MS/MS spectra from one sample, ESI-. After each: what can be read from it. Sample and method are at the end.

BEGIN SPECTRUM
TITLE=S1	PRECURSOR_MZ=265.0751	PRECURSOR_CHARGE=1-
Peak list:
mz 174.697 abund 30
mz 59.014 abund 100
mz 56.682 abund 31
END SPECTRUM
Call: Ion C10H17O6S-, likely [M-H]- of C10H18O6S; structure open. This scan alone may not settle the call. (p = 0.73). Retention 10.7 min. Energy setting: 77.
Peaks:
m/z 59.014 C2H3O2-

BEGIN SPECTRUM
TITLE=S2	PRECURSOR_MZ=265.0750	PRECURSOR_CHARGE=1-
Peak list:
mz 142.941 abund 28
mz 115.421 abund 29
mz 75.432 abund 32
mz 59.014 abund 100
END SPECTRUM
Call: Ion formula probably C10H17O6S-. This scan alone may not settle the call. (p = 0.87). Retention 10.7 min. Energy setting: 77.
Peaks:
m/z 59.014 C2H3O2-

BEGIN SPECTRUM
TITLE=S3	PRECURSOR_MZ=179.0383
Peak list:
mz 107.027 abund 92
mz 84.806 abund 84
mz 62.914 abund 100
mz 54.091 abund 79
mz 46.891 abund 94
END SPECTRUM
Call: Ion formula probably C6H11O4S-. This scan alone may not settle the call. Some main peaks are unassigned, so the spectrum may be mixed. Retention 10.8 min. Energy setting: 77.

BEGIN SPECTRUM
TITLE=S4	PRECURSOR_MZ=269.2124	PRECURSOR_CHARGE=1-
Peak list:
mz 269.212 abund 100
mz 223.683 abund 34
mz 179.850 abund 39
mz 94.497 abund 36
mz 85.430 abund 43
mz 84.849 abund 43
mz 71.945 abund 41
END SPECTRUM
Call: Ion formula C16H29O3-; adduct and structure open. May be an in-source fragment. Some main peaks are unassigned, so the spectrum may be mixed. Retention 10.8 min. Energy setting: 77.

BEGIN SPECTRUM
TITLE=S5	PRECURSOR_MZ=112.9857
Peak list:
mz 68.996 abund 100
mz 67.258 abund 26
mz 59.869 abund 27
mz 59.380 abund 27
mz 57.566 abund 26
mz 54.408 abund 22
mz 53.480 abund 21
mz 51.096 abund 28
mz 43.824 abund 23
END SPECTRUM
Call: Ion formula C2F3O2-; adduct and structure open. This scan alone may not settle the call. Some main peaks are unassigned, so the spectrum may be mixed. Retention 10.8 min. Energy setting: 77.

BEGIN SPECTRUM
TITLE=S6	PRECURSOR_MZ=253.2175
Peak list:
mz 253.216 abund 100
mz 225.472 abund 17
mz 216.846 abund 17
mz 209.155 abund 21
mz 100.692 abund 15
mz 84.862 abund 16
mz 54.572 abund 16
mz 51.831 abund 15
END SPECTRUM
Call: Ion formula C16H29O2-; adduct and structure open. This scan alone may not settle the call. Retention 10.7 min. Energy setting: 77.

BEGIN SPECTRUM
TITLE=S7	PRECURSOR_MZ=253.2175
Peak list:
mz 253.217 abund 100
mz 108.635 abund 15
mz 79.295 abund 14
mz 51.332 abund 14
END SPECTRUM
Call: Ion formula probably C16H29O2-. This scan alone may not settle the call. Retention 10.7 min. Energy setting: 77.

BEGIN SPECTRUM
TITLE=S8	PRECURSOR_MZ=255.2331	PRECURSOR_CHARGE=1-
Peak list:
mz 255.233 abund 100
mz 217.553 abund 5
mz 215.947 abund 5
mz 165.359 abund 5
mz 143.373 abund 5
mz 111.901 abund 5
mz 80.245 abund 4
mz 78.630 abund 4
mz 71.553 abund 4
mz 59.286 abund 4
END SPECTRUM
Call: Ion formula C16H31O2-; adduct and structure open. This scan alone may not settle the call. Retention 10.7 min. Energy setting: 77.

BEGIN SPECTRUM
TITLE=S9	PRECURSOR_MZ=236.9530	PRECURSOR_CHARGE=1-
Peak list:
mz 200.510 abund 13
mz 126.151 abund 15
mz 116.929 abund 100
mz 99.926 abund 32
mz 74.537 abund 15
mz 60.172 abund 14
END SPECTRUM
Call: Likely inorganic or metal-containing ion. This scan alone may not settle the call. (p = 0.78). Retention 10.8 min. Energy setting: 77.

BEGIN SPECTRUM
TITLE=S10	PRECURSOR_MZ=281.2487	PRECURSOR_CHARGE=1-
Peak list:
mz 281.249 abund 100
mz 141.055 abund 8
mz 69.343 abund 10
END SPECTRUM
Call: Ion formula C18H33O2-; adduct and structure open. This scan alone may not settle the call. Retention 10.7 min. Energy setting: 77.

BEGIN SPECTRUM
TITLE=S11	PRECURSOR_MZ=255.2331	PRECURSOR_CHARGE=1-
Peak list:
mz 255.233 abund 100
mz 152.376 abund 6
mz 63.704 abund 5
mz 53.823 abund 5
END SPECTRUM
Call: Ion formula C16H31O2-; adduct and structure open. This scan alone may not settle the call. Retention 10.7 min. Energy setting: 77.

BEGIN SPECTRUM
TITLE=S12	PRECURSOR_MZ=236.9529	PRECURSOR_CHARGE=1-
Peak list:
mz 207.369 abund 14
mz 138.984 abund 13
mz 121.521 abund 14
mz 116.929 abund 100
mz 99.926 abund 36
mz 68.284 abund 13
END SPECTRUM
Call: Likely inorganic or metal-containing ion. (p = 0.80). Retention 10.7 min. Energy setting: 77.

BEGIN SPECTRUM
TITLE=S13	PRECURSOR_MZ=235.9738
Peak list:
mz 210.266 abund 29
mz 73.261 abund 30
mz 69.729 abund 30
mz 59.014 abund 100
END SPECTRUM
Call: Likely inorganic or metal-containing ion. This scan alone may not settle the call. (p = 0.78). Retention 10.7 min. Energy setting: 77.

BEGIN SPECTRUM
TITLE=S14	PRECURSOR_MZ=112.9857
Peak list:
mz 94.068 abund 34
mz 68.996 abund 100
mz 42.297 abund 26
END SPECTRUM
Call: Ion C2F3O2-, likely [M-H]- of C2HF3O2; structure open. Likely class: Carboxylic acids and derivatives. This scan alone may not settle the call. (p = 0.90). Retention 10.7 min. Energy setting: 77.
Peaks:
m/z 68.996 CF3- (CO2 lost)
Ranked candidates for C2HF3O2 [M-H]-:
Trifluoroacetic acid, O=C(O)C(F)(F)F: 39%
2,2-difluoro-2-hydroxyacetyl fluoride, O=C(F)C(O)(F)F: 8%
difluoromethyl carbonofluoridate, O=C(F)OC(F)F: 4%
something else: 49%

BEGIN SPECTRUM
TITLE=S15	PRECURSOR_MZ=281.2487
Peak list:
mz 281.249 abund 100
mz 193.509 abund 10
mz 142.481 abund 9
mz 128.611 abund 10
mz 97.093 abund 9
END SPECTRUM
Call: Ion formula C18H33O2-; adduct and structure open. This scan alone may not settle the call. Retention 10.7 min. Energy setting: 77.

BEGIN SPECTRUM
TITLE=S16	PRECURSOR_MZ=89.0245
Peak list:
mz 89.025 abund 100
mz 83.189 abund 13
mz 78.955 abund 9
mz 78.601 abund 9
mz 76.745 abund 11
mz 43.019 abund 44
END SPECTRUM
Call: Ion formula C3H5O3-; adduct and structure open. This scan alone may not settle the call. (p = 0.98). Retention 10.7 min. Energy setting: 77.
Peaks:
m/z 89.025 C3H5O3- precursor
m/z 43.019 C2H3O- (CH2O2 lost)

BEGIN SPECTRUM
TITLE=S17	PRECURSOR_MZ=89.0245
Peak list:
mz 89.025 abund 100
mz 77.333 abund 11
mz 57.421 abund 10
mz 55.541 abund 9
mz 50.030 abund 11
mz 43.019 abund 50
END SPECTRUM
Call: Ion formula C3H5O3-; adduct and structure open. This scan alone may not settle the call. (p = 0.98). Retention 10.8 min. Energy setting: 77.
Peaks:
m/z 89.025 C3H5O3- precursor
m/z 43.019 C2H3O- (CH2O2 lost)

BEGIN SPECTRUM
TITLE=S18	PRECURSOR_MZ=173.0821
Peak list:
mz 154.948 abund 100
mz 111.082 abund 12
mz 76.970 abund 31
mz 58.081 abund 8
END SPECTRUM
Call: Ion C8H13O4-, likely [M-H]- of C8H14O4; structure open. Some main peaks are unassigned, so the spectrum may be mixed. The spectrum may be mixed. Retention 10.7 min. Energy setting: 77.

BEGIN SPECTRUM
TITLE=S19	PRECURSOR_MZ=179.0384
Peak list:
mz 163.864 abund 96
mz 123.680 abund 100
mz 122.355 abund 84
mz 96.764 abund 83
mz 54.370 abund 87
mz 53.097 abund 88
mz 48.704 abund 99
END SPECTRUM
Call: Ion formula probably C6H11O4S-. This scan alone may not settle the call. Some main peaks are unassigned, so the spectrum may be mixed. Retention 10.6 min. Energy setting: 77.

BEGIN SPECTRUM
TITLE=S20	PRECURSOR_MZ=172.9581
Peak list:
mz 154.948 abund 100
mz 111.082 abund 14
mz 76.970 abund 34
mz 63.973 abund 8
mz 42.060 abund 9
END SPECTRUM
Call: Likely inorganic or metal-containing ion. (p = 0.80). Retention 10.7 min. Energy setting: 77.

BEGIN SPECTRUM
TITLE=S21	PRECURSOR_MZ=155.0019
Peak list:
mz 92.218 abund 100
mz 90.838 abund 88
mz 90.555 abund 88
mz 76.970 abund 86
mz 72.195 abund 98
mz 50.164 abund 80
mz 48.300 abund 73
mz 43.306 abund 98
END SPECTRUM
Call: Ion formula probably C3H7O5S-. This scan alone may not settle the call. Some main peaks are unassigned, so the spectrum may be mixed. Retention 10.7 min. Energy setting: 77.

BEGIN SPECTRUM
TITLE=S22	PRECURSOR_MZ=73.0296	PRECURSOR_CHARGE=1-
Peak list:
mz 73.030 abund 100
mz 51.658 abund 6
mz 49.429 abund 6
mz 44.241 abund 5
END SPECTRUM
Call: Ion formula C3H5O2-; adduct and structure open. This scan alone may not settle the call. Retention 10.7 min. Energy setting: 77.

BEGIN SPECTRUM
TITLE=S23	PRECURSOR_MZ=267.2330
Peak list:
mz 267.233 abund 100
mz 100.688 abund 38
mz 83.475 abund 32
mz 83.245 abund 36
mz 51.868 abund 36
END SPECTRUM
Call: Ion formula probably C17H31O2-. This scan alone may not settle the call. Some main peaks are unassigned, so the spectrum may be mixed. Retention 10.7 min. Energy setting: 77.

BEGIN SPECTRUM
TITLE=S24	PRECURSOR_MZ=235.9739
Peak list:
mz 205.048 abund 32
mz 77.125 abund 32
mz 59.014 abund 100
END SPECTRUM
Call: Likely inorganic or metal-containing ion. This scan alone may not settle the call. (p = 0.78). Retention 10.6 min. Energy setting: 77.

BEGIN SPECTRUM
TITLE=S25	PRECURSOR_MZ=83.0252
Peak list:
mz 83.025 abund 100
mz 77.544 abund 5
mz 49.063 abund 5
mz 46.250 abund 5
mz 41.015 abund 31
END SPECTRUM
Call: Ion C3H3N2O-, likely [M-H]- of C3H4N2O; structure open. This scan alone may not settle the call. (p = 0.91). Retention 10.7 min. Energy setting: 77.
Ranked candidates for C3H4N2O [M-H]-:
N-cyanoacetamide, CC(=O)NC#N: 33%
something else: 67%

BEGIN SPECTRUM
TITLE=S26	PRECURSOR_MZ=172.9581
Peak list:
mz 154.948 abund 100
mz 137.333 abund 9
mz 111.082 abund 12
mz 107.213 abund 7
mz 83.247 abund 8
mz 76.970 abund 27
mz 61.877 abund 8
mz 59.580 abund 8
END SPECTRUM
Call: Likely inorganic or metal-containing ion. (p = 0.80). Retention 10.6 min. Energy setting: 77.

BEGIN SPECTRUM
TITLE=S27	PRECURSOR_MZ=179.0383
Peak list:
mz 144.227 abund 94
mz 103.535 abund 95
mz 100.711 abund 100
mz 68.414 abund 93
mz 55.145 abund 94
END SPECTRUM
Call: Ion formula probably C6H11O4S-. This scan alone may not settle the call. Some main peaks are unassigned, so the spectrum may be mixed. Retention 10.7 min. Energy setting: 77.

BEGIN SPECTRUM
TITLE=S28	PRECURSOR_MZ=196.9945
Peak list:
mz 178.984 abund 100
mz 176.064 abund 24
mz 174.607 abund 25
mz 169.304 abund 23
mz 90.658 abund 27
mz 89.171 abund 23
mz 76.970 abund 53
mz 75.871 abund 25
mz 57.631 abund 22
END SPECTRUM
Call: Ion formula probably C5H9O4S2-. Some main peaks are unassigned, so the spectrum may be mixed. Retention 10.8 min. Energy setting: 77.

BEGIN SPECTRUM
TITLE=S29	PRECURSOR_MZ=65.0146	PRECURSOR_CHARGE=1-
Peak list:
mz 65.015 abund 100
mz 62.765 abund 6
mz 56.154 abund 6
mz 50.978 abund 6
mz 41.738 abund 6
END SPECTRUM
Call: Ion formula C3HN2-; adduct and structure open. This scan alone may not settle the call. Retention 10.6 min. Energy setting: 77.

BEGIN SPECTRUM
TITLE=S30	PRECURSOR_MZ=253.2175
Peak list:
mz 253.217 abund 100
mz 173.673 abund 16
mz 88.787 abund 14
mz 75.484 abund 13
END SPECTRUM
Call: Ion formula C16H29O2-; adduct and structure open. This scan alone may not settle the call. Retention 10.8 min. Energy setting: 77.

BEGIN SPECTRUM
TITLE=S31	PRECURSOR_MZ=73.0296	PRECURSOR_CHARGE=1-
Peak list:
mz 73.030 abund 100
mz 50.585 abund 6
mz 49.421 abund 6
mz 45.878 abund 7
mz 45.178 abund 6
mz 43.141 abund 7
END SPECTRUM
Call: Ion formula C3H5O2-; adduct and structure open. This scan alone may not settle the call. Retention 10.7 min. Energy setting: 77.

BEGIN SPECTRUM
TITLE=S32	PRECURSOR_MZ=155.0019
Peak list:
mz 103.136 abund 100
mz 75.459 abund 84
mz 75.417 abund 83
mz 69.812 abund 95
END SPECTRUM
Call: Ion formula probably C3H7O5S-. This scan alone may not settle the call. Some main peaks are unassigned, so the spectrum may be mixed. Retention 10.7 min. Energy setting: 77.

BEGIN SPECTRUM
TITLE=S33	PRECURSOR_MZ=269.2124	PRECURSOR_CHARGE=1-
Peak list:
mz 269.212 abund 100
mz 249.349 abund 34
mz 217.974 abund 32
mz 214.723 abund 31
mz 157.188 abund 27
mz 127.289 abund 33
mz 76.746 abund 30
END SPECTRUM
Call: Ion formula C16H29O3-; adduct and structure open. May be an in-source fragment. Some main peaks are unassigned, so the spectrum may be mixed. Retention 10.7 min. Energy setting: 77.

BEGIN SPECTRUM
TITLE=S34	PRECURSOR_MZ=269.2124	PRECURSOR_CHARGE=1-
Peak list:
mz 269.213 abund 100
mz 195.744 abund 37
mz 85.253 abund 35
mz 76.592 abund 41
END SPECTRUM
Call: Ion formula C16H29O3-; adduct and structure open. May be an in-source fragment. Some main peaks are unassigned, so the spectrum may be mixed. Retention 10.7 min. Energy setting: 77.

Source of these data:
MS platform: Thermo Orbitrap Exploris 240
Run type: blank
Sample: material: Bacterial cells
Title: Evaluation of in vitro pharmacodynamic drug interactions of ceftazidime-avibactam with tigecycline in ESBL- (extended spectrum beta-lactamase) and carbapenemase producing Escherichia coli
